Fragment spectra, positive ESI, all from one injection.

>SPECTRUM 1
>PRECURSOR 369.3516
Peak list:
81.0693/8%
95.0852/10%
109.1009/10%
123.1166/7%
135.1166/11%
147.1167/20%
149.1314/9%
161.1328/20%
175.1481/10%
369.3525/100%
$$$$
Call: [M+H-2H2O]+ of C27H48O2; a weak lead is 5-beta-cholestan-3-beta,6-beta-diol, CC(C)CCCC(C)C1CCC2C3CC(O)C4CC(O)CCC4(C)C3CCC12C or something close to it. Class: Steroids and steroid derivatives. Observed at 786 s.
Possible structures (probability): Cholesterol, CC(C)CCCC(C)C1CCC2C3CC=C4CC(O)CCC4(C)C3CCC12C as [M+H-H2O]+ 30%; 5-beta-cholestan-3-beta,6-beta-diol, CC(C)CCCC(C)C1CCC2C3CC(O)C4CC(O)CCC4(C)C3CCC12C as [M+H-2H2O]+ 5%; other 65%
Peak formulas, by exact mass: 369.3525 C27H45+ precursor; 175.1481 C13H19+; 161.1328 C12H17+; 149.1314 C11H17+; 147.1167 C11H15+; 135.1166 C10H15+; 123.1166 C9H15+; 109.1009 C8H13+; 95.0852 C7H11+; 81.0693 C6H9+

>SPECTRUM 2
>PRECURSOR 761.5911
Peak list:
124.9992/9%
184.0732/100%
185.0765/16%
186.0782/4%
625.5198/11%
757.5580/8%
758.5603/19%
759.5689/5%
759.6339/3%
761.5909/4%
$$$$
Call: Likely the lipid PC 34:1 (C42H82NO8P, [M+H]+). The selected precursor is its M+1 isotope peak. Observed at 786 s.

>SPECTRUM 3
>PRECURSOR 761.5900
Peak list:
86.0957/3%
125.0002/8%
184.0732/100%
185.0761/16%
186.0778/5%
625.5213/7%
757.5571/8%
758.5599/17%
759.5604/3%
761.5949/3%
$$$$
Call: Likely the lipid PC 34:1 (C42H82NO8P, [M+H]+). The selected precursor is its M+1 isotope peak. Observed at 787 s.

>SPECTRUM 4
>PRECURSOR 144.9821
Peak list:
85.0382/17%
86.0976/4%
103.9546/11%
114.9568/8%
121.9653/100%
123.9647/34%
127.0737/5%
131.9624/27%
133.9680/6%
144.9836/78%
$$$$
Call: Likely inorganic or metal-containing ion. Observed at 789 s.

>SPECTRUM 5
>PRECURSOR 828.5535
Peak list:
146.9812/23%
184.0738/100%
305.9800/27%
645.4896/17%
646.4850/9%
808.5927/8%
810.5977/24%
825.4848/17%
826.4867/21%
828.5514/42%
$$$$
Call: Likely the lipid PC 40:9 (C48H78NO8P, [M+H]+). Observed at 789 s.
Peak formulas, by exact mass: 828.5514 C48H79NO8P+ precursor; 645.4896 C46H63NO+•; 184.0738 C5H15NO4P+

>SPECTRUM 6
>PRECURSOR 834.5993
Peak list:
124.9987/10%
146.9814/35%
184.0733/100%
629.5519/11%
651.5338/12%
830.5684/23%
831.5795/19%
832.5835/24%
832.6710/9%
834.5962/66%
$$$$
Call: C48H85NO8P+; most likely C48H84NO8P as [M+H]+. No structure assigned. Class: Glycerophospholipids. Observed at 789 s.
Peak formulas, by exact mass: 834.5962 C48H85NO8P+ precursor; 651.5338 C43H71O4+; 629.5519 C44H71NO+•; 184.0733 C5H15NO4P+; 124.9987 C2H6O4P+

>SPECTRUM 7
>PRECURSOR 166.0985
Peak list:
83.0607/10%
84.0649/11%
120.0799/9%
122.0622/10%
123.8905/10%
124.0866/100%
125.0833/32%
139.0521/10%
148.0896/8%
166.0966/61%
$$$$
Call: Losses from the precursor: C2H2O to 124.0866. By mass alone: 124.0866 C6H10N3+, 83.0607 C4H7N2+. No confident formula. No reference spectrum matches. Observed at 789 s.

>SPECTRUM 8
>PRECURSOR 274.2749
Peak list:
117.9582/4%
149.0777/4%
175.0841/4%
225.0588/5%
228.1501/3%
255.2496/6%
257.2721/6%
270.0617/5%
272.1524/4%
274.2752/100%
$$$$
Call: The ion is C16H36NO2+. This scan alone may not settle the call. Observed at 790 s.

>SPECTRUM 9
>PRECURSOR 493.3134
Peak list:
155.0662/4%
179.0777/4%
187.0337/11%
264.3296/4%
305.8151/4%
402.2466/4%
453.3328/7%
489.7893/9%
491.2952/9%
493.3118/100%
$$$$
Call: Best ion formula, uncertain: C26H46NaO7+. The call may need more than this one scan. Observed at 790 s.

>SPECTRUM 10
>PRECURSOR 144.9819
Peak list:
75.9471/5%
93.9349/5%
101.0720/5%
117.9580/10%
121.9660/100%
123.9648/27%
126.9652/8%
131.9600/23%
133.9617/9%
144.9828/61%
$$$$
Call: Likely inorganic or metal-containing ion. Observed at 790 s.

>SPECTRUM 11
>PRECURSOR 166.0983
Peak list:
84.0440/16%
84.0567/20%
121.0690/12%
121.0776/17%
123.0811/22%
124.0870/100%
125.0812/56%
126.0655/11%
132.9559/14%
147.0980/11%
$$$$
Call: Losses from the precursor: C2H2O to 124.0870, CH3NO to 121.0776. By mass alone: 126.0655 C5H8N3O+, 124.0870 C6H10N3+, 84.0440 C4H6NO+. Commonly read as 84.0440 (glutamate or glutamine fragment), though other structures fit. No confident formula. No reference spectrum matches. Observed at 791 s.

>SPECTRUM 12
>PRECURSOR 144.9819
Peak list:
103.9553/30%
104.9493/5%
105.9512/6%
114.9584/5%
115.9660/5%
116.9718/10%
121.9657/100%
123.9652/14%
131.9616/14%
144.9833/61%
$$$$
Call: Likely inorganic or metal-containing ion. Observed at 791 s.

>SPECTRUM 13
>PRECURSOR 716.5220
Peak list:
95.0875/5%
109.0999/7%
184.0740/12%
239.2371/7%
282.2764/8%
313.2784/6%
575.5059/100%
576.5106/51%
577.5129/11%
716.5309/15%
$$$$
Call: The ion is C39H75NO8P+. This scan alone may not settle the call. Observed at 794 s.

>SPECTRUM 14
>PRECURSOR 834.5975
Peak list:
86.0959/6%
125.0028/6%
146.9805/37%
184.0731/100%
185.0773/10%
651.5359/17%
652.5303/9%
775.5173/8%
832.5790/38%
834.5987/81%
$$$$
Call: Likely the lipid PC 40:6 (C48H84NO8P, [M+H]+). This scan alone may not settle the call. Observed at 794 s.
Peak formulas, by exact mass: 834.5987 C48H85NO8P+ precursor; 652.5303 C42H70NO4+; 184.0731 C5H15NO4P+; 86.0959 C5H12N+

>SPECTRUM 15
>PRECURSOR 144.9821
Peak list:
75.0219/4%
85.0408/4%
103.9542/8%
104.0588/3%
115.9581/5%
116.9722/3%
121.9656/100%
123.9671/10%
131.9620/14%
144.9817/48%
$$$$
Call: Likely inorganic or metal-containing ion. Observed at 794 s.

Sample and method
Species: Homo sapiens
Instrument: maXis 4G
Preparation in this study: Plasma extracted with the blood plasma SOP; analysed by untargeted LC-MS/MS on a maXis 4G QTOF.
Run details: clinical group: liver cirrhosis; material: blood plasma
Study: Nobel twin study blood plasma
